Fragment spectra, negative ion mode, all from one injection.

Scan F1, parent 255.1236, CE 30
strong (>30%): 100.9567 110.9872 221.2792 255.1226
Best ion formula, uncertain: C13H19O5-. This scan alone may not settle the call. The spectrum may be mixed. Retention time: 723 s.

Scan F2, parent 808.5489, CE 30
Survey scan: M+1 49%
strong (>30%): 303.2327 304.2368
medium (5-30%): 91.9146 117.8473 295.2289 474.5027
Tentatively the lipid PS O-39:5 (C45H80NO9P, [M-H]-). Retention time: 723 s.

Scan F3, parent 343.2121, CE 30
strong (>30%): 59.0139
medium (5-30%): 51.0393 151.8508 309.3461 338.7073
Best ion formula, uncertain: C18H31O6-. The spectrum may be mixed. Retention time: 724 s.

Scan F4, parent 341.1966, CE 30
strong (>30%): 59.0138 [C2H3O2-] 68.0371 87.0087 [C3H3O3-] 241.2004
Best ion formula, uncertain: C18H29O6-. (p = 0.64) The spectrum may be mixed. Retention time: 724 s.

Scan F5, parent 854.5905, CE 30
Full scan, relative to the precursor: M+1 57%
strong (>30%): 269.2501 277.2173 [C18H29O2-] 281.2495 305.2487 [C20H33O2-]
medium (5-30%): 93.9187 128.1605 232.1260 279.2335 [C18H31O2-] 295.2638 [C19H35O2-]
C47H85NO10P-; most likely C45H82NO8P as [M+CH3COO]-. No structure assigned. (p = 0.70). Retention time: 724 s.

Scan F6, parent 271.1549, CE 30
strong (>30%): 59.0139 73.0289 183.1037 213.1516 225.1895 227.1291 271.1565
Best ion formula, uncertain: C14H23O5-. This scan alone may not settle the call. The spectrum may be mixed. Retention time: 724 s.

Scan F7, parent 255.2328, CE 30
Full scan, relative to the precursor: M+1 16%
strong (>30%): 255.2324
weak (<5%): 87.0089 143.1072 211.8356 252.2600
Best ion formula, uncertain: C16H31O2-. May be an in-source fragment. Retention time: 724 s.

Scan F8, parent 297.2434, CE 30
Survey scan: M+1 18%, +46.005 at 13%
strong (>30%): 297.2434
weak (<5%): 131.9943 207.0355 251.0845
Best ion formula, uncertain: C18H33O3-. This scan alone may not settle the call. Retention time: 724 s.

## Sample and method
Mass spectrometer: Thermo Orbitrap ID-X Tribrid
Study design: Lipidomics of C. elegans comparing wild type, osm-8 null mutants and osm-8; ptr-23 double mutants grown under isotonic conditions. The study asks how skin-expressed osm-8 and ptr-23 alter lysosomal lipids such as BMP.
Run type: pooled QC
Method: negative mode lipidomics, C18
This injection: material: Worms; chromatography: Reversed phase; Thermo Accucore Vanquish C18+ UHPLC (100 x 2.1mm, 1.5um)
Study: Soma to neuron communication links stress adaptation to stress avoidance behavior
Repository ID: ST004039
